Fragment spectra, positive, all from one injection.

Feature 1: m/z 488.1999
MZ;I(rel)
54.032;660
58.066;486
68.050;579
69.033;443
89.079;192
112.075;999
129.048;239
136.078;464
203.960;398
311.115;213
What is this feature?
Small ions: 68.050 C4H6N+, 58.066 C3H8N+, 54.032 C3H4N+. Formula: undetermined. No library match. It comes off at 0.7 min.

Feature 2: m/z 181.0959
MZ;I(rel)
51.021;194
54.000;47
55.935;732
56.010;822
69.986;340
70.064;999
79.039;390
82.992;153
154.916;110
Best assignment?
Composition C9H13N2O2+; not identified further. This scan alone may not settle the call. Much of the strong signal is not assigned to this ion. It comes off at 0.6 min.

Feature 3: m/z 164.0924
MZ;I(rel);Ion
52.017;277;C3H2N+
54.019;96;
56.037;121;
65.013;383;C3HN2+ loss of C4H9N3
66.020;999;
67.028;189;C3H3N2+ loss of C4H7N3
79.028;91;C4H3N2+ loss of C3H7N3
80.034;108;
82.993;109;
93.030;138;
Best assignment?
[M+H]+ of C7H9N5; best candidate, uncertain: 6-dimethylaminopurine, CN(C)c1ncnc2nc[nH]c12. It comes off at 0.7 min.
Candidates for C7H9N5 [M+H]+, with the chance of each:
  6-dimethylaminopurine, CN(C)c1ncnc2nc[nH]c12 (0.54)
  other (0.46)

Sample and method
Source: Antarctic bacteria
Acquired on: Agilent QTOF
Study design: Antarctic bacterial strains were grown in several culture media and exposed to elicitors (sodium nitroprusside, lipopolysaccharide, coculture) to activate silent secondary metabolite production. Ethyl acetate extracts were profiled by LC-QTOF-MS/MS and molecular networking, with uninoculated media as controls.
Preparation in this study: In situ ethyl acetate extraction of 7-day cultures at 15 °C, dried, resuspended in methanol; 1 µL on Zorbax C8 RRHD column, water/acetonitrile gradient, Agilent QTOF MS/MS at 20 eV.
Medium: IMA
Title: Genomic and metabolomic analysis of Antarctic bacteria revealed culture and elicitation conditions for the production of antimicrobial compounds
